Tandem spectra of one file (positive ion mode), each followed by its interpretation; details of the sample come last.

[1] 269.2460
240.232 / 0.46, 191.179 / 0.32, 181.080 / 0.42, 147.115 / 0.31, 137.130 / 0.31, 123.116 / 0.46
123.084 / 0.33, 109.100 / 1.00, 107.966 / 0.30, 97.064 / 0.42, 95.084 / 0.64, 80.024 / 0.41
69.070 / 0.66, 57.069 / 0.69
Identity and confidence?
By mass alone: 123.116 C9H15+, 69.070 C5H9+, 57.069 C4H9+. No confident formula. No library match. Eluted at 947 s.

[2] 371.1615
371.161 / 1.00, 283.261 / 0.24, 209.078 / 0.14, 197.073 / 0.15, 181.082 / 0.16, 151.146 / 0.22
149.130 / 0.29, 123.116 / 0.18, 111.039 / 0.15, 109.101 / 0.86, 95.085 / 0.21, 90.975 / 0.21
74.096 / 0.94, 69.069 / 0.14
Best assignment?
By mass alone: 123.116 C9H15+, 109.101 C8H13+, 95.085 C7H11+, 74.096 C4H12N+, 69.069 C5H9+. No confident formula. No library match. Eluted at 949 s.

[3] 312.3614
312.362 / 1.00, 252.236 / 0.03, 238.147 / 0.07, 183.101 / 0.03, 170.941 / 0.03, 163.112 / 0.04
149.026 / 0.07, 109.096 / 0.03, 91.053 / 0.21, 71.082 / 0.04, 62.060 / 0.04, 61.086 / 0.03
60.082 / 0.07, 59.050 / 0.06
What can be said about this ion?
By mass alone: 62.060 C2H8NO+, 59.050 C3H7O+. No confident formula. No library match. Eluted at 954 s.

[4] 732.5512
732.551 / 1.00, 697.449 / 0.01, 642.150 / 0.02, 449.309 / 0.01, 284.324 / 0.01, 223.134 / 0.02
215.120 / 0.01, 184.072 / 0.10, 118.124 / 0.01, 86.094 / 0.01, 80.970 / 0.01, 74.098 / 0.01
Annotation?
Ranked ion formulas (unconfirmed): C40H79NO8P+ (score 0.08, explains 46%). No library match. Eluted at 960 s.

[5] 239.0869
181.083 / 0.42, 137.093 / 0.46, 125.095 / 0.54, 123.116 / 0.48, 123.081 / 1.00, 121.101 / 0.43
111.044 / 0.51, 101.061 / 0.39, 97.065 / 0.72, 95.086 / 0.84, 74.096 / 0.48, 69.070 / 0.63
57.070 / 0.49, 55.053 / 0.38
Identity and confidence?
By mass alone: 123.081 C8H11O+, 97.065 C6H9O+, 95.086 C7H11+, 69.070 C5H9+, 57.070 C4H9+. No confident formula. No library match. Eluted at 964 s.

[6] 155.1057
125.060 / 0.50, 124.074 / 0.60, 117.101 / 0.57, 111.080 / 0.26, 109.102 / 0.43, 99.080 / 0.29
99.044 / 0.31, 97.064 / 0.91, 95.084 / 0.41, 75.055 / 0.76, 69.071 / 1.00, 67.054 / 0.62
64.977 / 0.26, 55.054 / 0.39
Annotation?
Mass differences fit C2H4O2 to 95.084. By mass alone: 109.102 C8H13+, 99.044 C5H7O2+, 69.071 C5H9+, 67.054 C5H7+, 55.054 C4H7+. No confident formula. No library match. Eluted at 972 s.

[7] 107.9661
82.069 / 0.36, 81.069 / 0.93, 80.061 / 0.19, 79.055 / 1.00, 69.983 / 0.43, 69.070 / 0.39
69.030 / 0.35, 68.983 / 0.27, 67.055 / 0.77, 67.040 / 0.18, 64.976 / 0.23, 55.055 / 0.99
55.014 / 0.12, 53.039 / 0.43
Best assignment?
No confident formula. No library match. Eluted at 976 s.

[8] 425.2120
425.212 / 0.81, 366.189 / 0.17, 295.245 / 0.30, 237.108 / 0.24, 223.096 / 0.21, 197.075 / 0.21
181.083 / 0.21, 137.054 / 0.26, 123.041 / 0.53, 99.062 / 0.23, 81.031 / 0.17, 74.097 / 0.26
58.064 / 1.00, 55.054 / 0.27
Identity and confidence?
By mass alone: 74.097 C4H12N+, 58.064 C3H8N+, 55.054 C4H7+. No confident formula. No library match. Eluted at 989 s.

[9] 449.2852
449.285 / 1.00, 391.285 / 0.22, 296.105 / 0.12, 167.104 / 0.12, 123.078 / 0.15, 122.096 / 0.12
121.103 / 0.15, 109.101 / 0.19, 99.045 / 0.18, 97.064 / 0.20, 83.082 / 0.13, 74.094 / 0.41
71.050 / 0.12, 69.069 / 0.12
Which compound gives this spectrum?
By mass alone: 122.096 C8H12N+, 109.101 C8H13+, 69.069 C5H9+. No confident formula. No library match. Eluted at 994 s.

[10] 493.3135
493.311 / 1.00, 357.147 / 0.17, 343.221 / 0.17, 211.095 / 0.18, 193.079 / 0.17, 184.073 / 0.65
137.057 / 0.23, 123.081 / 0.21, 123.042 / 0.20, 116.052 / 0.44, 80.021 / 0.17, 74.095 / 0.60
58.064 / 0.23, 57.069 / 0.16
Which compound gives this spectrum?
By mass alone: 123.081 C8H11O+, 74.095 C4H12N+, 58.064 C3H8N+, 57.069 C4H9+. No confident formula. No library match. Eluted at 1000 s.

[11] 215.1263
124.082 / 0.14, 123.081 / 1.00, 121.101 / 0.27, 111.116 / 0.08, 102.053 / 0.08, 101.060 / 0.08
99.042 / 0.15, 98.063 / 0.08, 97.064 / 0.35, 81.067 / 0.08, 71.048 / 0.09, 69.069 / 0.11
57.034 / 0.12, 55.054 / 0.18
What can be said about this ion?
By mass alone: 121.101 C9H13+, 111.116 C8H15+, 69.069 C5H9+, 57.034 C3H5O+, 55.054 C4H7+. No confident formula. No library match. Eluted at 1010 s.

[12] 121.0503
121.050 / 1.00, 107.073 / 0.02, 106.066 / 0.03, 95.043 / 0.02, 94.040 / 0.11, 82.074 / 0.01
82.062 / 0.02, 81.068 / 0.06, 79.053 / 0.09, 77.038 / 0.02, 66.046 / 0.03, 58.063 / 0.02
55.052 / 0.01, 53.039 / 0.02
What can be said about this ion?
Tentatively Purine, c1ncc2nc[nH]c2n1 or a related isomer (C5H4N4, [M+H]+). Eluted at 1012 s.

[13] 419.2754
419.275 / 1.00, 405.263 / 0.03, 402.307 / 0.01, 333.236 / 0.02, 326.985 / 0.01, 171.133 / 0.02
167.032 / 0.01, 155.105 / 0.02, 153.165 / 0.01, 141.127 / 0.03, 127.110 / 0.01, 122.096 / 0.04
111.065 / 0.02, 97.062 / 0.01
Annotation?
By mass alone: 122.096 C8H12N+, 111.065 C4H7N4+. No confident formula. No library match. Eluted at 1024 s.

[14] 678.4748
662.449 / 0.15 <C34H64NO11+ (loss of CH4)>, 291.233 / 0.29 <C19H31O2+>, 247.203 / 0.22, 221.139 / 0.15 <C13H19NO2+•>, 209.113 / 0.14, 177.111 / 0.43 <C8H17O4+>
175.097 / 0.14 <C8H15O4+>, 165.092 / 0.17, 133.085 / 0.86 <C6H13O3+>, 89.059 / 1.00 <C4H9O2+>, 87.045 / 0.22 <C4H7O2+>, 85.099 / 0.21
71.083 / 0.31, 57.069 / 0.19 <C4H9+>
Best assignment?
Tentatively CC(C)CCCCCCc1ccc(OCCOCCOCCOCCOCCOCCOCCOCCOCCOCCO)cc1 or a related isomer (C35H64O11, [M+NH4]+). (p = 0.52). Eluted at 1030 s.
Candidates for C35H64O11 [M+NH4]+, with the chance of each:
  CCCCCCCCCc1ccc(OCCOCCOCCOCCOCCOCCOCCOCCOCCOCCO)cc1: 29%
  CCCCCCC(C)(C)c1ccc(OCCOCCOCCOCCOCCOCCOCCOCCOCCOCCO)cc1: 14%
  CC(C)C(C)CC(C)(C)c1ccc(OCCOCCOCCOCCOCCOCCOCCOCCOCCOCCO)cc1: 6%
  CC(C)CCCCCCc1ccc(OCCOCCOCCOCCOCCOCCOCCOCCOCCOCCO)cc1: 3%
  other: 48%

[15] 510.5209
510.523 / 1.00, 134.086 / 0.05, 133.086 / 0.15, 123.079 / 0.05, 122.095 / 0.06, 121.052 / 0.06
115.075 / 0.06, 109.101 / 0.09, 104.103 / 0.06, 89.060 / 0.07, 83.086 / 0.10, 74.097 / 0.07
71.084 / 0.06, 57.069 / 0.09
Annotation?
By mass alone: 133.086 C6H13O3+, 115.075 C6H11O2+, 109.101 C8H13+, 89.060 C4H9O2+, 83.086 C6H11+, 74.097 C4H12N+, 57.069 C4H9+. Often a marker: 133.086 (polyethylene glycol unit), 89.060 (polyethylene glycol unit); isomers are possible. No confident formula. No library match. Eluted at 1033 s.

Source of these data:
Species named by the depositors: Homo sapiens
Mass spectrometer: 6545 Q-TOF LC/MS
Preparation in this study: 5 million A549 cells extracted with cold methanol/water, lyophilized, redissolved in acetonitrile/water; Agilent 1290 UHPLC with Poroshell 120 SB-C18 column, Agilent 6545 Q-TOF.
Title: Metabolomics Workbench ST001610 - GNPS Control (DMSO 0.1%; v/v) and 10 uM DRB18 treated A549 lung cancer cells in vitro for 48 hours
Accession: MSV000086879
